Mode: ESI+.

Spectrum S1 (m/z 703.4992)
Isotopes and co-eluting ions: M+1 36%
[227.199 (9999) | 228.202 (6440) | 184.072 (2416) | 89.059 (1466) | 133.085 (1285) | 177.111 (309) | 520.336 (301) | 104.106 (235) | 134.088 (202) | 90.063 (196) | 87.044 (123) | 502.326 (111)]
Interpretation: [M+NH4]+ of C34H68O13; a weak lead is CCCCCCCCCCCC(=O)OCCOCCOCCOCCOCCOCCOCCOCCOCCOCCOCCO or something close to it. Class: Fatty Acyls. What was isolated is the M+1 isotope of that ion. (p = 0.66). Observed at 140 s. Collision energy 27.

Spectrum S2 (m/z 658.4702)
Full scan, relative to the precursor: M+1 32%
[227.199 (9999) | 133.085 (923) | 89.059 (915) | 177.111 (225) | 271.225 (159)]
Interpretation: Likely CCCCCCCCCCCC(=O)OCCOCCOCCOCCOCCOCCOCCOCCOCCOCCO or a close isomer (C32H64O12, [M+NH4]+). Class: Fatty Acyls. (p = 0.75). Observed at 140 s. Collision energy 27.
Chance of each structure for C32H64O12 [M+NH4]+: CCCCCCCCCCCC(=O)OCCOCCOCCOCCOCCOCCOCCOCCOCCOCCO, p=0.75; not listed, p=0.25
Assigned peaks: 227.199: C14H27O2+; 133.085: C6H13O3+; 89.059: C4H9O2+

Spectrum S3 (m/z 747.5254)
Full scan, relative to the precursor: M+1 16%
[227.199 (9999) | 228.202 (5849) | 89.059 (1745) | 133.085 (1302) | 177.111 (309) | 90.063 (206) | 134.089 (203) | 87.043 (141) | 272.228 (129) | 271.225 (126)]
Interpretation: [M+NH4]+ of C36H72O14; a weak lead is CCCCCCCCCCCC(=O)OCCOCCOCCOCCOCCOCCOCCOCCOCCOCCOCCOCCO or something close to it. Class: Fatty Acyls. What was isolated is the M+1 isotope of that ion. (p = 0.62). Observed at 140 s. Collision energy 27.

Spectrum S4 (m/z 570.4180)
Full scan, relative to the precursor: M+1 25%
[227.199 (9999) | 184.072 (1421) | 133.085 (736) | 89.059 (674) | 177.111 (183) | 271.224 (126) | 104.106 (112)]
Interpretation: [M+NH4]+ of C28H56O10; a weak lead is CCCCCCCCCCCC(=O)OCCOCCOCCOCCOCCOCCOCCOCCO or something close to it. (p = 0.68). Observed at 151 s. Collision energy 27.
Chance of each structure for C28H56O10 [M+NH4]+: CCCCCCCCCCCC(=O)OCCOCCOCCOCCOCCOCCOCCOCCO, p=0.68; not listed, p=0.32
Assigned peaks: 227.199: C14H27O2+; 133.085: C6H13O3+; 89.059: C4H9O2+

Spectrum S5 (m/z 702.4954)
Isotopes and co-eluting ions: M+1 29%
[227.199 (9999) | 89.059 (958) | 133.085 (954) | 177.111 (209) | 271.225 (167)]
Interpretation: Likely CCCCCCCCCCCC(=O)OCCOCCOCCOCCOCCOCCOCCOCCOCCOCCOCCO or a close isomer (C34H68O13, [M+NH4]+). Class: Fatty Acyls. (p = 0.75). Observed at 138 s. Collision energy 27.
Chance of each structure for C34H68O13 [M+NH4]+: CCCCCCCCCCCC(=O)OCCOCCOCCOCCOCCOCCOCCOCCOCCOCCOCCO, p=0.75; not listed, p=0.25
Assigned peaks: 227.199: C14H27O2+; 133.085: C6H13O3+; 89.059: C4H9O2+

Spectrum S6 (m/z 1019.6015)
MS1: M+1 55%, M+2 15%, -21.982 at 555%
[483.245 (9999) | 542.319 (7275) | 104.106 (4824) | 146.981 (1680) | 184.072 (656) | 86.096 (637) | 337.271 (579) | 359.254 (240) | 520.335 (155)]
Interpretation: Low-mass fragments fit 104.106 C5H14NO+, 86.096 C5H12N+. Commonly read as 104.106 (choline), though other structures fit. No confident formula. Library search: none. Observed at 150 s. Collision energy 27.

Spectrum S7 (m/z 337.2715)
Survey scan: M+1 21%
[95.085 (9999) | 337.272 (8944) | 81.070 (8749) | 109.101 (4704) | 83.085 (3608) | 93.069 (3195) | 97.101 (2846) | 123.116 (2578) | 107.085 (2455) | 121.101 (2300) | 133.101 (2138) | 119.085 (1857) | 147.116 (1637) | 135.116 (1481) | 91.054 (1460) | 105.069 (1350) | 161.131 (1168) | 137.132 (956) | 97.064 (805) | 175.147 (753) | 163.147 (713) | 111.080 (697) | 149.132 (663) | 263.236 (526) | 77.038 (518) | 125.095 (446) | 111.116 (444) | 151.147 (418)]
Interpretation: A weak lead: MG 18:2, C21H38O4, [M+H-H2O]+. (p = 0.50). Observed at 137 s. Collision energy 27.
Assigned peaks: 337.272: C21H37O3+ precursor; 263.236: C18H31O+ (loss of C3H6O2); 175.147: C13H19+; 163.147: C12H19+; 161.131: C12H17+; 151.147: C11H19+; 149.132: C11H17+; 147.116: C11H15+; 137.132: C10H17+; 135.116: C10H15+; 133.101: C10H13+; 125.095: C8H13O+; 123.116: C9H15+; 121.101: C9H13+; 119.085: C9H11+; 111.116: C8H15+; 111.080: C7H11O+; 109.101: C8H13+; 107.085: C8H11+; 105.069: C8H9+; 97.101: C7H13+; 97.064: C6H9O+; 95.085: C7H11+; 93.069: C7H9+; 91.054: C7H7+; 83.085: C6H11+; 81.070: C6H9+; 77.038: C6H5+

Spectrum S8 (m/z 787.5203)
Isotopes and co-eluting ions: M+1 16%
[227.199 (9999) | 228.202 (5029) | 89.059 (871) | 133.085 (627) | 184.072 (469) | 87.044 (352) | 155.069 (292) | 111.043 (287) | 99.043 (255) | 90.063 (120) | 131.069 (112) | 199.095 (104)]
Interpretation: Ion C38H76NO15+, likely [M+NH4]+ of C38H72O15; structure open. What was isolated is the M+1 isotope of that ion. (p = 0.73). Observed at 142 s. Collision energy 27.

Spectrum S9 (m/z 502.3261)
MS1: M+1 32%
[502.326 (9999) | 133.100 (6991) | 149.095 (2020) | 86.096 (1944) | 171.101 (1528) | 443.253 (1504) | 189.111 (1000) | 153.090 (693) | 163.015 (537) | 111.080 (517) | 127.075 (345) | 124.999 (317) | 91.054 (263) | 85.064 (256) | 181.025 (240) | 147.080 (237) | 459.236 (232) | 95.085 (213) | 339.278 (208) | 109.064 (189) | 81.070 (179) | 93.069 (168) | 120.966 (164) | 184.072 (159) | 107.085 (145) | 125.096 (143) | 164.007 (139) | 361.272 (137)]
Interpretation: A weak lead: LPC 18:2, C26H50NO7P, [M+H-H2O]+. (p = 0.67). Observed at 136 s. Collision energy 27.
Assigned peaks: 502.326: C26H49NO6P+ precursor; 443.253: C23H40O6P+ (loss of C3H9N); 171.101: C9H15O3+; 163.015: C5H8O4P+; 153.090: C9H13O2+; 149.095: C10H13O+; 133.100: C10H13+; 127.075: C7H11O2+; 124.999: C2H6O4P+; 111.080: C7H11O+; 86.096: C5H12N+

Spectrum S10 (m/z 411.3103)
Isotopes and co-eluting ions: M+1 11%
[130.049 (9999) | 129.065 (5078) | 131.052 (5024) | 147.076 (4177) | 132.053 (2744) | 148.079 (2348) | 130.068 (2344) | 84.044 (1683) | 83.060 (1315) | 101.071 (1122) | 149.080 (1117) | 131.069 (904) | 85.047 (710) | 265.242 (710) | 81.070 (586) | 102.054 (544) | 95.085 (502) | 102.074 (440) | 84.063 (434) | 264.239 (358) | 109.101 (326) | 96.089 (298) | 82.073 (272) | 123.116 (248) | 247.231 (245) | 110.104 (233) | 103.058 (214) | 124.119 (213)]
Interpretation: Low-mass fragments fit 130.049 C5H8NO3+, 102.054 C4H8NO2+, 101.071 C4H9N2O+, 95.085 C7H11+, 84.044 C4H6NO+, 83.060 C4H7N2+, 81.070 C6H9+. Commonly read as 84.044 (glutamate or glutamine fragment), though other structures fit. No confident formula. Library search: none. Observed at 148 s. Collision energy 27.

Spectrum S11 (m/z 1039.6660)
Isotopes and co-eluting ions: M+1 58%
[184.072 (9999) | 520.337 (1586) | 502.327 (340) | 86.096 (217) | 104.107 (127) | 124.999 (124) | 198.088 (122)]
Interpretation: Best ion formula, uncertain: C52H101N2O14P2+. Class: Glycerophospholipids. (p = 0.84). Observed at 141 s. Collision energy 27.
Assigned peaks: 184.072: C5H15NO4P+

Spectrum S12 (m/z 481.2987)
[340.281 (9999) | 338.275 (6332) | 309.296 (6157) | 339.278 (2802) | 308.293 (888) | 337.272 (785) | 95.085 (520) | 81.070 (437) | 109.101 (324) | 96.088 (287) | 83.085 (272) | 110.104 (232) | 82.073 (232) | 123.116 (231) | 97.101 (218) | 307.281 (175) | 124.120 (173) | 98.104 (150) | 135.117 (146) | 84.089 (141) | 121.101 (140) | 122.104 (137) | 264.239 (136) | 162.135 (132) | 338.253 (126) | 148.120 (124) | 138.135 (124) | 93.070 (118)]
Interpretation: Losses from the precursor: C2H8NO4P to 340.281. Low-mass fragments fit 95.085 C7H11+. No confident formula. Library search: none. Observed at 141 s. Collision energy 27.

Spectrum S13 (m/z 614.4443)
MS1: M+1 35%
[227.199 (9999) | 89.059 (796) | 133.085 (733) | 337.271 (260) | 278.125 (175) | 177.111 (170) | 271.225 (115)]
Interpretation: Likely CCCCCCCCCCCC(=O)OCCOCCOCCOCCOCCOCCOCCOCCOCCO or a close isomer (C30H60O11, [M+NH4]+). Class: Fatty Acyls. (p = 0.73). Observed at 145 s. Collision energy 27.
Chance of each structure for C30H60O11 [M+NH4]+: CCCCCCCCCCCC(=O)OCCOCCOCCOCCOCCOCCOCCOCCOCCO, p=0.73; not listed, p=0.27
Assigned peaks: 227.199: C14H27O2+; 133.085: C6H13O3+; 89.059: C4H9O2+

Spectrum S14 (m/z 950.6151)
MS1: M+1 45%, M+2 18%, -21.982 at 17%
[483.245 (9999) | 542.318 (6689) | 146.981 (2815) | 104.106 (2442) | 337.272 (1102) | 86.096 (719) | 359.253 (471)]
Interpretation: Low-mass fragments fit 104.106 C5H14NO+, 86.096 C5H12N+. Commonly read as 104.106 (choline), though other structures fit. No confident formula. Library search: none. Observed at 147 s. Collision energy 27.

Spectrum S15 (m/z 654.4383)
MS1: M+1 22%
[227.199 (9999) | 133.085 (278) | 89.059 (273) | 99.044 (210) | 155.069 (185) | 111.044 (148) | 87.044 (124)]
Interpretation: Ion C32H64NO12+, likely [M+NH4]+ of C32H60O12; structure open. (p = 0.87). Observed at 137 s. Collision energy 27.
Chance of each structure for C32H60O12 [M+NH4]+: CCCCCCCCCCCC(=O)OCCOCCOCCOCCOCCOCCOCCOC(=O)CCCCC(=O)O, p=0.10; CCCCCCCCCCCC(=O)OCCOCCOCCOCCOCCOCCOCCOC1COC2C(O)COC12 (in silico), p=0.03; not listed, p=0.87
Assigned peaks: 227.199: C14H27O2+

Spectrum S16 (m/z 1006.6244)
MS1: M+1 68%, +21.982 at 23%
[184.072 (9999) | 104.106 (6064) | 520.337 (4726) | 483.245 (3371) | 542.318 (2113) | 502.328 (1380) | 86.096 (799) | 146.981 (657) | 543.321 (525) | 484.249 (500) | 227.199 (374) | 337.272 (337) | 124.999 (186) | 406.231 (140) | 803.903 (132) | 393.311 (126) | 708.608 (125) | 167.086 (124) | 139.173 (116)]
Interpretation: Low-mass fragments fit 104.106 C5H14NO+, 86.096 C5H12N+. Commonly read as 104.106 (choline), though other structures fit. No confident formula. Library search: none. Observed at 153 s. Collision energy 27.

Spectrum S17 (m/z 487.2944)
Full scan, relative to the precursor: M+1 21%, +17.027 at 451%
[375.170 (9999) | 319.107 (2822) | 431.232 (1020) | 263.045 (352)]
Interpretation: [M+H]+ of C29H43O4P; best candidate, uncertain: CC(C)(C)c1cc2c(c(C(C)(C)C)c1)OP(=O)(O)Oc1c(cc(C(C)(C)C)cc1C(C)(C)C)C2. Class: Organic phosphoric acids and derivatives. (p = 0.54). Observed at 149 s. Collision energy 27.
Chance of each structure for C29H43O4P [M+H]+: CC(C)(C)c1cc2c(c(C(C)(C)C)c1)OP(=O)(O)Oc1c(cc(C(C)(C)C)cc1C(C)(C)C)C2, p=0.54; CC(C)(C)c1ccc2c(C(C)(C)C)c1Cc1c(C(C)(C)C)ccc(c1C(C)(C)C)OP(=O)(O)O2, p=0.04; COP1(=O)Oc2c(cc(C(C)(C)C)cc2C(C)(C)C)-c2cc(C(C)(C)C)cc(C(C)(C)C)c2O1, p=0.04; CC(C)(C)c1cc2c(c(C(C)(C)C)c1)Cc1c(cc(C(C)(C)C)cc1C(C)(C)C)OP(=O)(O)O2, p=0.04; not listed, p=0.34
Assigned peaks: 431.232: C25H36O4P+ (loss of C4H8); 375.170: C21H28O4P+; 319.107: C17H20O4P+

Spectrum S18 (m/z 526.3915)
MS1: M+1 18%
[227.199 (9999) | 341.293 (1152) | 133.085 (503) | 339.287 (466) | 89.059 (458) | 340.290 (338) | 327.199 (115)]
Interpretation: Likely CCCCCCCCCCCC(=O)OCCOCCOCCOCCOCCOCCOCCO or a close isomer (C26H52O9, [M+NH4]+). Class: Fatty Acyls. (p = 0.71). Observed at 153 s. Collision energy 27.
Chance of each structure for C26H52O9 [M+NH4]+: CCCCCCCCCCCC(=O)OCCOCCOCCOCCOCCOCCOCCO, p=0.71; not listed, p=0.29
Assigned peaks: 227.199: C14H27O2+; 133.085: C6H13O3+; 89.059: C4H9O2+

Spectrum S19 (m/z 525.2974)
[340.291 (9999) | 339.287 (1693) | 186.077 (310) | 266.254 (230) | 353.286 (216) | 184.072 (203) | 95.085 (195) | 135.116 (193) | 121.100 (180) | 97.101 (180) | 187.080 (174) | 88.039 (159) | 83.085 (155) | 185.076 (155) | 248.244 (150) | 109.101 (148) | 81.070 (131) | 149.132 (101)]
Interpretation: Best ion formula, uncertain: C24H47NO9P+. What was isolated is the M+1 isotope of that ion. Observed at 142 s. Collision energy 27.

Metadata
Source: Helicoverpa armigera
Acquired on: Thermo Fusion Tribrid Orbitrap
Run details: material: whole larvae; method: positive mode; medium: artificial diet; time: mid response (12-24 h); treatment: artificial diet with rCanPI-7 protease inhibitor; chromatography: Reversed phase; ACQUITY UPLC HSS T3 (100 x 2.1mm,1.8um)
Dataset: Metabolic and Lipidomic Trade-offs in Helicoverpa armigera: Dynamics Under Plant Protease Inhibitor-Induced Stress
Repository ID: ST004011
